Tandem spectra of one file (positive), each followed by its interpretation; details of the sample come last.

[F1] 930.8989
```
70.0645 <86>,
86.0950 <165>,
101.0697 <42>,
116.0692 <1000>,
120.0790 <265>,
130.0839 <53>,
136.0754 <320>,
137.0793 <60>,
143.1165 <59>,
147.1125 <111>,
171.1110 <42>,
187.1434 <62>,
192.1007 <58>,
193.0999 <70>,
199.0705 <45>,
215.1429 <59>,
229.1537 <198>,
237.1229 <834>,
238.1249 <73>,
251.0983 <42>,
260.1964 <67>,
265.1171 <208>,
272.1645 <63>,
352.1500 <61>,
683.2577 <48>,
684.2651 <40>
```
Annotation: Small ions: 136.0754 C8H10NO+, 116.0692 C5H10NO2+, 86.0950 C5H12N+. Commonly read as 136.0754 (tyrosine immonium), 86.0950 (leucine or isoleucine immonium), though other structures fit. RT 4.8 min.

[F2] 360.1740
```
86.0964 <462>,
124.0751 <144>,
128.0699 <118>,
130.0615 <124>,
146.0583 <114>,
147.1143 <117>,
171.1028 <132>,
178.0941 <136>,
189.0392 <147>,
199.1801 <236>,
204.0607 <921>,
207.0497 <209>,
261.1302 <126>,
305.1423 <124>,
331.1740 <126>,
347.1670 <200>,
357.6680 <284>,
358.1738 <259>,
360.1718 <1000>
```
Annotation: Small ions: 124.0751 C7H10NO+, 86.0964 C5H12N+. Commonly read as 86.0964 (leucine or isoleucine immonium), though other structures fit. RT 3.4 min.

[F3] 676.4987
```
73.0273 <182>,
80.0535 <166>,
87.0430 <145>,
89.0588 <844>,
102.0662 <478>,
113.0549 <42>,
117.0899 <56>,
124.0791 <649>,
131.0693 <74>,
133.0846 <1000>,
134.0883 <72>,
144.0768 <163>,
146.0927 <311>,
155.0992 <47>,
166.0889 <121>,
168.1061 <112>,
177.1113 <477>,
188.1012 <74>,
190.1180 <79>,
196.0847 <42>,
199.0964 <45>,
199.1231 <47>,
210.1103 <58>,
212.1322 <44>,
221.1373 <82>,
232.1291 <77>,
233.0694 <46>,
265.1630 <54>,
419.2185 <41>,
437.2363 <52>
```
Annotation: Small ions: 89.0588 C4H9O2+, 87.0430 C4H7O2+, 73.0273 C3H5O2+. Commonly read as 89.0588 (polyethylene glycol unit), though other structures fit. RT 5.4 min.

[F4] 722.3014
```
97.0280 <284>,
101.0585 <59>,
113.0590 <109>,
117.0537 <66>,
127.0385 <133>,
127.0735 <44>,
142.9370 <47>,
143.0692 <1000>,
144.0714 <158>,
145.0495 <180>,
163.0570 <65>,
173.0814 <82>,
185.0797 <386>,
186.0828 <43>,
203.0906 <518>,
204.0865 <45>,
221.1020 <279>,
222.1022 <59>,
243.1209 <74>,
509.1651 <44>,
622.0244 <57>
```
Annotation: Small ions: 127.0385 C6H7O3+, 117.0537 C5H9O3+, 97.0280 C5H5O2+. RT 2.4 min.

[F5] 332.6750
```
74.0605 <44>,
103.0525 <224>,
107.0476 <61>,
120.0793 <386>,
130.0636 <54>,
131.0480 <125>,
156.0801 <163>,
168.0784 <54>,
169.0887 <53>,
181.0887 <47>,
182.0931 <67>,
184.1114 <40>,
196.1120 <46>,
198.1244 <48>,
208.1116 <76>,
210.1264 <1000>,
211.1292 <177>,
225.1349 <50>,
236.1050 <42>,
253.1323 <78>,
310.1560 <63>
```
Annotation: Small ions: 130.0636 C9H8N+, 120.0793 C8H10N+. Commonly read as 120.0793 (phenylalanine immonium), though other structures fit. RT 3.3 min.

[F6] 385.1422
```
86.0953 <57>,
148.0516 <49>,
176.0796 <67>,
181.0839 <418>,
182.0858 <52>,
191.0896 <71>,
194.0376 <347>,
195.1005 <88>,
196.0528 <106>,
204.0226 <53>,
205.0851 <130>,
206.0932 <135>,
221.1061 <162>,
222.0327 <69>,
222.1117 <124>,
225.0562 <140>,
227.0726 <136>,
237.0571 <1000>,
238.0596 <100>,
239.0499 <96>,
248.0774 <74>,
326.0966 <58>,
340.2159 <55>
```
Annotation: Ranked ion formulas (unconfirmed): C17H25N2O6S+ 0.15. Small ions: 86.0953 C5H12N+. RT 1.8 min.

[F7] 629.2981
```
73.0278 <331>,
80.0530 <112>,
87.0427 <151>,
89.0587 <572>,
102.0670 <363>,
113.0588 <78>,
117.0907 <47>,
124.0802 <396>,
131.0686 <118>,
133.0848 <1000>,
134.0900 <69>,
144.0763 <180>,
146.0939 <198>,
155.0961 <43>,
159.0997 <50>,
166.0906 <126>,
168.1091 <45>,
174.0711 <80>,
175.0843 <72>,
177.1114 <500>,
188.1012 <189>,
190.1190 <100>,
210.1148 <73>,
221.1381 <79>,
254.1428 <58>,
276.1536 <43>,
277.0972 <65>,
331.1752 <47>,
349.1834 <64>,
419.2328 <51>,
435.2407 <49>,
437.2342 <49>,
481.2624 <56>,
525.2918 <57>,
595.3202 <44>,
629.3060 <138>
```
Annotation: Small ions: 89.0587 C4H9O2+, 87.0427 C4H7O2+, 73.0278 C3H5O2+. Commonly read as 89.0587 (polyethylene glycol unit), though other structures fit. RT 5.4 min.

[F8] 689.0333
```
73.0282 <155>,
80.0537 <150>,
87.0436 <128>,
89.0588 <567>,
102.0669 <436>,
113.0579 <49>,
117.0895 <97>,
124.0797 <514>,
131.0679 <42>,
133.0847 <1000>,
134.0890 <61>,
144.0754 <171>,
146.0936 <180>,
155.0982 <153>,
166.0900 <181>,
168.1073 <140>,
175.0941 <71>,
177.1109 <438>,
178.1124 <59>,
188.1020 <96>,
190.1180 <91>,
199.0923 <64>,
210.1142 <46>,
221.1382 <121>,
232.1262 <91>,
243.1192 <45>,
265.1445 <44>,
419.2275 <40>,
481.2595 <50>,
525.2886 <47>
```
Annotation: Small ions: 89.0588 C4H9O2+, 87.0436 C4H7O2+, 73.0282 C3H5O2+. Commonly read as 89.0588 (polyethylene glycol unit), though other structures fit. RT 5.4 min.

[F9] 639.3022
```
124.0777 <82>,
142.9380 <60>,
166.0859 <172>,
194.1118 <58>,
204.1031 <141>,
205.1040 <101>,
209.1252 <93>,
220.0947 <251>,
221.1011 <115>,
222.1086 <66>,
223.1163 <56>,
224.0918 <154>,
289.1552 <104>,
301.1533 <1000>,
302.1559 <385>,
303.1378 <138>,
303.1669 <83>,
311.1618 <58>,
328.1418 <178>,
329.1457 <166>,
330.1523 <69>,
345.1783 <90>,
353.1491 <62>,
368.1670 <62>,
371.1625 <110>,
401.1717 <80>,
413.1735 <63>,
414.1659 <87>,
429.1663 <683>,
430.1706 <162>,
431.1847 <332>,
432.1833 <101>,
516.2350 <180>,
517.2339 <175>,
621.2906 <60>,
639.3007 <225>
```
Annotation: Small ions: 166.0859 C9H12NO2+. RT 4.8 min.

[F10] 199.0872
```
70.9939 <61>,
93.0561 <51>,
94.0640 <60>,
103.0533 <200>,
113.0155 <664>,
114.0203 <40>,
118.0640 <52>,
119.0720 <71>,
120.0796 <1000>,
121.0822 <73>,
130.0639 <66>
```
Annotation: Small ions: 130.0639 C9H8N+, 120.0796 C8H10N+, 103.0533 C8H7+. Commonly read as 120.0796 (phenylalanine immonium), though other structures fit. RT 2.6 min.

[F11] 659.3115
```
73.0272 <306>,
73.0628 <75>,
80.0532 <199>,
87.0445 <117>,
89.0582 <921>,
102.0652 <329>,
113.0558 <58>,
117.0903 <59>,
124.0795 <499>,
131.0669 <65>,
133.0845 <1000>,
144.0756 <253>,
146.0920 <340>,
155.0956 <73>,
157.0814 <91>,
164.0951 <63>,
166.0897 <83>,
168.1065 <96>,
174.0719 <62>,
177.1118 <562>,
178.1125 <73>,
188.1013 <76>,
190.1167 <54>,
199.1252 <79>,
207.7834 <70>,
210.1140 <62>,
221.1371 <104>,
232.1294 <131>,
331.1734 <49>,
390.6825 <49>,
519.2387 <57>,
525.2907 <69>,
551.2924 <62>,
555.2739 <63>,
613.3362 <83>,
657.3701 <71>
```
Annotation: Fragments: 133.0845 C6H13O3+, 89.0582 C4H9O2+. Tentative composition C28H51O17+. RT 5.5 min.

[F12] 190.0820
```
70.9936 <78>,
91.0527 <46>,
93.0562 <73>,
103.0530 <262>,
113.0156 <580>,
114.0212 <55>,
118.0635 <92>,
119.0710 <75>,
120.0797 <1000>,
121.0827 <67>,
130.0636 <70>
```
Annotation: Small ions: 120.0797 C8H10N+, 118.0635 C8H8N+. Commonly read as 120.0797 (phenylalanine immonium), though other structures fit. RT 2.6 min.

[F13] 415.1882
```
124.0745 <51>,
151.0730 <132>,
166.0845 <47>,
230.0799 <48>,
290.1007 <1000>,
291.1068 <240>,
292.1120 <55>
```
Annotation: Main product ions: 290.1007 C15H16NO5+, 230.0799 C13H12NO3+, 124.0745 C7H10NO+. Tentative composition C22H27N2O6+. RT 4.2 min.

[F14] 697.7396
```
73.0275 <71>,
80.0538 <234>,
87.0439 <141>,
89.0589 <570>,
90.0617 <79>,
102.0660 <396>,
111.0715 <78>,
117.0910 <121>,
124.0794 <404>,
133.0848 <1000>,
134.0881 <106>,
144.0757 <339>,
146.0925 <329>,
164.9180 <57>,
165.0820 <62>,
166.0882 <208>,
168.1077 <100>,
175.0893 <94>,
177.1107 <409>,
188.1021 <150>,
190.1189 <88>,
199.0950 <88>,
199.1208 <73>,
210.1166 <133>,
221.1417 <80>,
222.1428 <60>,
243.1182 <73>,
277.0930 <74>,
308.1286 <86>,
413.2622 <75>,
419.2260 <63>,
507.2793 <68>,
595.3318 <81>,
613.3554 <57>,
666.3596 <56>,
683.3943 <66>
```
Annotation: Small ions: 117.0910 C6H13O2+, 89.0589 C4H9O2+, 87.0439 C4H7O2+. Commonly read as 89.0589 (polyethylene glycol unit), though other structures fit. RT 5.5 min.

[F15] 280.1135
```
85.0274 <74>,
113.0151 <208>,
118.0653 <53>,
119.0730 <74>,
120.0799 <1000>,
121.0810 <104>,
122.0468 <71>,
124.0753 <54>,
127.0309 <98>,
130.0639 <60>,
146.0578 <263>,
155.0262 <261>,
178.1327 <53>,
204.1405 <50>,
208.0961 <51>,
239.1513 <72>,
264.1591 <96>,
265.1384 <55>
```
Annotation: Small ions: 130.0639 C9H8N+, 120.0799 C8H10N+, 85.0274 C4H5O2+. Commonly read as 120.0799 (phenylalanine immonium), though other structures fit. RT 2.8 min.

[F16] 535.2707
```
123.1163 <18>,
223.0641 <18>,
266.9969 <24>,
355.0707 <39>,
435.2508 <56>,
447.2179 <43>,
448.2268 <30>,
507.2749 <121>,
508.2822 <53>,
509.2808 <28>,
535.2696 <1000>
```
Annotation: Mass differences fit CO to 507.2749. Small ions: 123.1163 C9H15+. RT 8.3 min.

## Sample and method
Organism or sample type: Homo sapiens
Acquired on: maXis
Preparation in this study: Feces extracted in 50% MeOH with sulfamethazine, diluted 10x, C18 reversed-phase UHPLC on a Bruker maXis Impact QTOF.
Material: feces
Extract: 50% methanol
Clinical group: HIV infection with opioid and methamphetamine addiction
Treatment: no buffer
Method: C18 RP-UHPLC, Bruker maXis Impact
Project: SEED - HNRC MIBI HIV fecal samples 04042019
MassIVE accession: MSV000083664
